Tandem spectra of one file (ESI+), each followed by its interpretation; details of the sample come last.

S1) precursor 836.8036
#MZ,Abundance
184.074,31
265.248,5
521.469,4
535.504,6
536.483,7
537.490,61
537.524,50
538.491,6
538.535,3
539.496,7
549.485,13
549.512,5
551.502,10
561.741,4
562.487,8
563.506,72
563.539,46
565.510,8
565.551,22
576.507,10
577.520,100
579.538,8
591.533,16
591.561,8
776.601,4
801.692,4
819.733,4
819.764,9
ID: No formula scored well. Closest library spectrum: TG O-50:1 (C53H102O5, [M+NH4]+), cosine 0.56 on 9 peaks; too weak to name it. It comes off at 658 s.

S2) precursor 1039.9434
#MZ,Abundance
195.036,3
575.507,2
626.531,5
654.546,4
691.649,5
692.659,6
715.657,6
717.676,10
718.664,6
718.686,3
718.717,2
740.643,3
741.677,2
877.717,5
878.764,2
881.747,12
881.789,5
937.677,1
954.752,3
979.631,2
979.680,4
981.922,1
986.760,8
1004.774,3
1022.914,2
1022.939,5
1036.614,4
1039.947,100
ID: Tentative composition C67H124NO6+. The selected precursor is its M+1 isotope peak. Confidence 0.79. It comes off at 697 s.

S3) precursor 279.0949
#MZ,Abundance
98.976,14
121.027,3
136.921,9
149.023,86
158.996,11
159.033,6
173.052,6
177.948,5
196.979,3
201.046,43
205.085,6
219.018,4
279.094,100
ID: Ion formula C18H16OP+; adduct and structure open. It comes off at 791 s.

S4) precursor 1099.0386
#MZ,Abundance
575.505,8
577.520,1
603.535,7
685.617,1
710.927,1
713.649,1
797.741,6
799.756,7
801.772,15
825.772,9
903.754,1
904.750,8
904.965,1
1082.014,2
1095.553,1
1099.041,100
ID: Tentative composition C71H136NO6+. It comes off at 759 s.
Fragment ions: 797.741: C53H97O4+; 799.756: C53H99O4+; 801.772: C53H101O4+; 825.772: C55H101O4+; 1082.014: C71H133O6+ (NH3 lost); 1099.041: precursor

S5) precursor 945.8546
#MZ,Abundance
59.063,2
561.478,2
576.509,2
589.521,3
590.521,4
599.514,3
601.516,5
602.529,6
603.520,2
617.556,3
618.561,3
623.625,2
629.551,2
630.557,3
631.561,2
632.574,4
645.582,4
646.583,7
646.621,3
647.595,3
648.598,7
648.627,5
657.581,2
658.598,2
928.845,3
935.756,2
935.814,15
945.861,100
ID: Tentative composition C59H113N2O6+. This ion alone may not settle the call. Confidence 0.80. It comes off at 654 s.
Fragment ions: 561.478: C35H63NO4+•; 589.521: C38H69O4+; 602.529: C39H70O4+•; 603.520: C38H69NO4+•; 618.561: C40H74O4+•; 623.625: C43H79N2+; 631.561: C36H75N2O6+; 632.574: C41H76O4+•; 648.627: C42H82NO3+; 658.598: C39H80NO6+; 945.861: precursor

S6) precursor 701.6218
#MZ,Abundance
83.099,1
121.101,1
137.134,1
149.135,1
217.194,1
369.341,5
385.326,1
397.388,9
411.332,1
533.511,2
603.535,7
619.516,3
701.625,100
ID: Tentative composition C49H81O2+. This ion alone may not settle the call. It comes off at 651 s.

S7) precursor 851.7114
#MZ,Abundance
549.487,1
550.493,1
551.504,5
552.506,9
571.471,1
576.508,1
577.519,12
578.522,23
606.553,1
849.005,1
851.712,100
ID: Tentative composition C53H96NaO6+. It comes off at 688 s.

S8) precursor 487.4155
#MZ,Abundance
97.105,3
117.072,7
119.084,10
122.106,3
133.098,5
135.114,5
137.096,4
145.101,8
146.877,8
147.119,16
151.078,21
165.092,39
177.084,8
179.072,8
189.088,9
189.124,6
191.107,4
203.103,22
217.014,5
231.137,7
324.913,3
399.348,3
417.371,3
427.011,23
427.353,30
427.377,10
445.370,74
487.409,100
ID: Fragments with one fitting formula: 165.092 C10H13O2+, 145.101 C11H13+. No formula scored well. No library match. It comes off at 657 s.

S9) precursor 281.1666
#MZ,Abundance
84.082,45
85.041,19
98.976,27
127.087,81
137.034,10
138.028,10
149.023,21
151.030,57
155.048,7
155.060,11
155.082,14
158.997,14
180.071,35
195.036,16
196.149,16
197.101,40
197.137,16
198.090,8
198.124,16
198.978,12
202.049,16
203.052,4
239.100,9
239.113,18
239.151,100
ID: Fragments with one fitting formula: 84.082 C5H10N+. No formula scored well. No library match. It comes off at 819 s.

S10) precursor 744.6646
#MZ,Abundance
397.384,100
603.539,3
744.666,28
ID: Tentatively CCC=CCC=CCC=CCC=CCC=CCCCCCC(=O)OC1CCC2(C)C(=CCC3C2CCC2(C)C(C(C)CCC(CC)C(C)C)CCC32)C1 or a related isomer (C51H82O2, [M+NH4]+). Confidence 0.55. It comes off at 655 s.
Fragment ions: 397.384: C29H49+; 744.666: precursor
Structure candidates for C51H82O2 [M+NH4]+, most likely first: CCC=CCC=CCC=CCC=CCC=CCCCCCC(=O)OC1CCC2(C)C(=CCC3C2CCC2(C)C(C(C)CCC(CC)C(C)C)CCC32)C1, p=0.55; not listed, p=0.45

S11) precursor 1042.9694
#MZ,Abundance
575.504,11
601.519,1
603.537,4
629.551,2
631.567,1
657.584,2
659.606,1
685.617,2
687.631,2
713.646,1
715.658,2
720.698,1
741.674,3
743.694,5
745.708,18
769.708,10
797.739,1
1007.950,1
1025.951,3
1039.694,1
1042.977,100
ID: Tentative composition C67H128NO6+. It comes off at 712 s.
Fragment ions: 575.504: C37H67O4+; 601.519: C39H69O4+; 603.537: C39H71O4+; 629.551: C41H73O4+; 631.567: C41H75O4+; 657.584: C43H77O4+; 685.617: C45H81O4+; 687.631: C45H83O4+; 713.646: C47H85O4+; 715.658: C47H87O4+; 741.674: C49H89O4+; 743.694: C49H91O4+; 745.708: C49H93O4+; 769.708: C51H93O4+; 797.739: C53H97O4+; 1025.951: C67H125O6+ (NH3 lost); 1042.977: precursor

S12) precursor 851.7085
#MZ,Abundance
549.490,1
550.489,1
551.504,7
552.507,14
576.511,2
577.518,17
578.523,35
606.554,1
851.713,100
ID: Tentative composition C53H96NaO6+. It comes off at 651 s.
Fragment ions: 549.490: C35H65O4+; 851.713: precursor

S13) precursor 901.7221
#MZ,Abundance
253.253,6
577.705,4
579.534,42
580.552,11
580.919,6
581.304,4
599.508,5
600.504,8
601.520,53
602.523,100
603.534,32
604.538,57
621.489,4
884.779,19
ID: Tentative composition C57H98NaO6+. It comes off at 653 s.
Fragment ions: 253.253: C17H33O+

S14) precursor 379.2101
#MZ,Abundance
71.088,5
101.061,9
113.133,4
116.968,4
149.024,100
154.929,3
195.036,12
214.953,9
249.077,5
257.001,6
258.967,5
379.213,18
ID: Tentative composition C21H31O6+. Likely class: Benzene and substituted derivatives. Confidence 0.59. It comes off at 811 s.
Fragment ions: 101.061: C5H9O2+; 149.024: C8H5O3+; 249.077: C13H13O5+ (C8H18O lost); 379.213: precursor

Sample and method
Study organism: Homo sapiens/Rattus norvegicus
This injection: method: QTOF positive mode
Dataset: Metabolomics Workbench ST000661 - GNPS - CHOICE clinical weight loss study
